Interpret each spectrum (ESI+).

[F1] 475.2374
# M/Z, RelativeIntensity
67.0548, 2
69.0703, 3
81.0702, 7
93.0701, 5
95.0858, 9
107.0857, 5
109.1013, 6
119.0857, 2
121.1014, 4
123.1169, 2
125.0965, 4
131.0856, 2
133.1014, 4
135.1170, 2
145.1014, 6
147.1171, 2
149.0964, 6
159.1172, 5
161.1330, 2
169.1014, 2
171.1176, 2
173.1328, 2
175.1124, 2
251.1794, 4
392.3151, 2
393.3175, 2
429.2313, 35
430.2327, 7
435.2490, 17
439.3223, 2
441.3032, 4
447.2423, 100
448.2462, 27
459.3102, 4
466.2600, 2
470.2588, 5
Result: Neutral losses: CO to 447.2423, CH2O2 to 429.2313. Candidate ion formulas, none certain: C32H31N2O2+ (score 0.53, explains 71%); C24H35N4O4S+ (score 0.21, explains 71%). If right, neutral C32H30N2O2, [M+H]+. If C32H31N2O2+: peaks explained: 447.2423 C31H31N2O+, 429.2313 C31H29N2+, 159.1172 C12H15+, 149.0964 C10H13O+, 145.1014 C11H13+, 133.1014 C10H13+, 121.1014 C9H13+, 109.1013 C8H13+, 107.0857 C8H11+, 95.0858 C7H11+, 93.0701 C7H9+, 81.0702 C6H9+. Elutes at 278 s.

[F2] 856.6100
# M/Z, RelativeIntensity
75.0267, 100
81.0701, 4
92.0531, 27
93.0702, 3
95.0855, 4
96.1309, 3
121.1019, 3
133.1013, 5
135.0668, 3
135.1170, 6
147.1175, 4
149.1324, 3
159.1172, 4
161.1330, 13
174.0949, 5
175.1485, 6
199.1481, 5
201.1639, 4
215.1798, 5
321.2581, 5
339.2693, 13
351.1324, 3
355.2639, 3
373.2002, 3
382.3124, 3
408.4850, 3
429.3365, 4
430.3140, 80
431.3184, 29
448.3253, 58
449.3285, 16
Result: Fragments with one fitting formula: 161.1330 C12H17+, 135.1170 C10H15+. Elutes at 279 s.

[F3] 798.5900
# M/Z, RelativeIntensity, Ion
95.0859, 2, 
97.0650, 4, 
107.0857, 2, 
109.0651, 1, 
115.0754, 2, 
121.1019, 1, 
133.1013, 2, 
135.1167, 1, 
145.1020, 3, 
147.1168, 2, 
151.1120, 5, C10H15O+
159.1169, 4, C12H15+
161.1332, 1, 
187.1490, 1, 
229.1594, 1, 
279.2113, 1, 
319.2409, 4, C24H31+
320.2464, 1, 
337.2527, 35, C24H33O+
338.2583, 6, 
355.2638, 100, C24H35O2+
356.2672, 18, 
373.2744, 49, C24H37O3+
374.2778, 9, 
391.2859, 4, C24H39O4+
408.3109, 4, C24H42NO4+
409.2365, 7, C26H33O4+
447.3469, 1, 
486.2979, 1, 
594.3527, 1, 
Result: Tentatively 7alpha-hydroxy-3-oxo-5beta-cholan-24-oate, CC(CCC(=O)O)C1CCC2C3C(O)CC4CC(=O)CCC4(C)C3CCC12C or a related isomer (C24H38O4, [2M+NH4]+). Likely class: Steroids and steroid derivatives. Another ion of the same compound would help confirm this. (p = 0.60). Elutes at 279 s.

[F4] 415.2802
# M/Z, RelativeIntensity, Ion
81.0702, 15, C6H9+
93.0701, 9, C7H9+
95.0857, 17, C7H11+
97.0649, 6, C6H9O+
105.0700, 8, C8H9+
107.0857, 13, C8H11+
109.1014, 13, C8H13+
119.0857, 14, C9H11+
121.1014, 16, C9H13+
133.1013, 14, C10H13+
135.1170, 17, C10H15+
145.1013, 12, C11H13+
147.1170, 19, C11H15+
149.1328, 11, C11H17+
151.1121, 6, C10H15O+
159.1171, 26, C12H15+
161.1328, 19, C12H17+
173.1329, 11, C13H17+
175.1484, 11, C13H19+
187.1485, 7, C14H19+
195.1391, 6, C12H19O2+
199.1484, 8, C15H19+
201.1641, 9, C15H21+
213.1643, 8, C16H21+
215.1799, 8, C16H23+
319.2422, 10, C24H31+
337.2526, 38, 
338.2562, 15, 
339.2686, 7, C24H35O+
355.2639, 91, C24H35O2+
356.2671, 35, 
357.2792, 71, C24H37O2+
373.2743, 14, C24H37O3+
397.2722, 12, C24H38NaO3+
397.3125, 7, 
415.2819, 100, C24H40NaO4+ precursor
Result: [M+Na]+ of C24H40O4; probably ChenoDeoxyCholic acid, CC(CCC(=O)O)C1CCC2C3C(O)CC4CC(O)CCC4(C)C3CCC12C or a near isomer. Likely class: Steroids and steroid derivatives. (p = 0.71). Elutes at 280 s.

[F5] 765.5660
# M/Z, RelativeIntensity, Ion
81.0701, 8, C6H9+
93.0699, 4, 
95.0857, 7, C7H11+
105.0701, 3, 
107.0857, 5, C8H11+
109.1014, 5, C8H13+
119.0858, 3, 
121.1013, 7, C9H13+
133.1012, 5, C10H13+
135.1169, 9, C10H15+
145.1015, 3, 
147.1170, 10, C11H15+
149.1326, 6, C11H17+
159.1171, 5, C12H15+
161.1328, 7, C12H17+
163.1479, 4, C12H19+
175.1483, 7, C13H19+
181.1231, 4, 
187.1486, 3, 
189.1635, 4, 
195.1382, 5, C12H19O2+
201.1640, 7, C15H21+
215.1797, 7, C16H23+
229.1951, 5, C17H25+
243.2109, 7, C18H27+
247.1700, 3, 
261.1845, 7, C17H25O2+
319.2410, 3, 
321.2574, 5, C24H33+
337.2525, 16, C24H33O+
339.2684, 9, C24H35O+
355.2638, 37, C24H35O2+
356.2669, 9, 
357.2794, 100, C24H37O2+
358.2830, 21, 
373.2744, 8, C24H37O3+
Result: Tentatively CC(CCC(=O)OC1CCC2(C)C(C1)CC(O)C1C2CCC2(C)C(C(C)CCC(=O)O)CCC12)C1CCC2C3C(=O)CC4CC(O)CCC4(C)C3CCC12C or a related isomer (C48H76O7, [M+H]+). Likely class: Steroids and steroid derivatives. A better scan would help confirm this. (p = 0.51). Elutes at 280 s.
Structure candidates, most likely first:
CC(CCC(=O)OC1CCC2(C)C(C1)CC(O)C1C2CCC2(C)C(C(C)CCC(=O)O)CCC12)C1CCC2C3C(=O)CC4CC(O)CCC4(C)C3CCC12C as [M+H]+: 22%
CC(CCC(=O)O)C1CCC2C3C(O)CC4CC(OC(=O)CCC(C)C5CCC6C7C(O)CC8CC(O)CCC8(C)C7CC(O)C56C)CCC4(C)C3CCC12C as [M+H-H2O]+: 7%
CC(CCC(=O)OC1CCC2(C)C(CCC3C2CC(O)C2(C)C(C(C)CCC(=O)O)CCC32)C1)C1CCC2C3CCC4CC(O)CCC4(C)C3CC(=O)C12C as [M+H]+: 4%
something else: 67%

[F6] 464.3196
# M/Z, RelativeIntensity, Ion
75.0266, 100, C3H7S+
81.0701, 4, C6H9+
92.0529, 28, C3H10NS+
95.0856, 6, C7H11+
105.0699, 3, 
107.0856, 9, C8H11+
109.1012, 5, C8H13+
119.0857, 5, C9H11+
121.1013, 9, C9H13+
133.1012, 5, C10H13+
135.1168, 4, C10H15+
145.1013, 6, C11H13+
147.1169, 11, C11H15+
149.1325, 4, C11H17+
159.1170, 6, C12H15+
161.1326, 7, C12H17+
187.1482, 3, 
199.1483, 6, C15H19+
201.1638, 8, C15H21+
213.1639, 6, C16H21+
215.1797, 32, C16H23+
216.1833, 5, 
225.1636, 3, 
233.1899, 3, 
261.1848, 3, 
309.2574, 13, C23H33+
310.2599, 3, 
319.2417, 5, C24H31+
327.2682, 33, C23H35O+
328.2716, 8, 
337.2525, 9, C24H33O+
355.2636, 16, C24H35O2+
356.2674, 3, 
373.2745, 7, C24H37O3+
416.3157, 4, C26H42NO3+
464.3196, 77, C27H46NO3S+ precursor
Result: Ion C27H46NO3S+, likely [M+H]+ of C27H45NO3S; structure open. (p = 0.72). Elutes at 280 s.
Structure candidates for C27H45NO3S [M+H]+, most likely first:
CSCCNC(=O)CCC(C)C1CCC2C3CCC4CC(O)CCC4(C)C3CC(=O)C12C (in silico): 12%
something else: 88%

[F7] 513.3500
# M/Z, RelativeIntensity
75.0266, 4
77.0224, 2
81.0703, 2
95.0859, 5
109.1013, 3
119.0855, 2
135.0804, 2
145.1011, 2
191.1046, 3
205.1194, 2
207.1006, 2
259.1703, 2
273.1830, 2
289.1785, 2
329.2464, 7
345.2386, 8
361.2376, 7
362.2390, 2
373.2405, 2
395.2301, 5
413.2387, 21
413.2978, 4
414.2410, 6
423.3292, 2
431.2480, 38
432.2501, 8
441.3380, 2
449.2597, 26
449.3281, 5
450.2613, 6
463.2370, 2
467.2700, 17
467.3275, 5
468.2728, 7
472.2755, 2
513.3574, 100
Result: Fragments with one fitting formula: 119.0855 C9H11+, 109.1013 C8H13+, 95.0859 C7H11+. Elutes at 281 s.

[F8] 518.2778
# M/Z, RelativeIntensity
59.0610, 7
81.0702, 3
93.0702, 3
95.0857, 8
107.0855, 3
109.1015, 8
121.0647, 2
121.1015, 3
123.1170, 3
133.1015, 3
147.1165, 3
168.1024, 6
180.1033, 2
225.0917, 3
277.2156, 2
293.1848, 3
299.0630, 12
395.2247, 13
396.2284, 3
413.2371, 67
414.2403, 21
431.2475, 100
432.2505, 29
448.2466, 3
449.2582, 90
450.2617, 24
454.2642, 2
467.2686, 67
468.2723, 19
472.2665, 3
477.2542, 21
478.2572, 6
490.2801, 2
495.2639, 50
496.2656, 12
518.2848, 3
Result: Fragments with one fitting formula: 109.1015 C8H13+, 95.0857 C7H11+, 59.0610 C2H7N2+. Candidate ion formulas, none certain: C25H44NO8S+ (score 0.15, explains 82%). Elutes at 282 s.

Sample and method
Sample origin: Rattus norvegicus
MS platform: Q Exactive
Material: feces
Study: ONR RatStudy
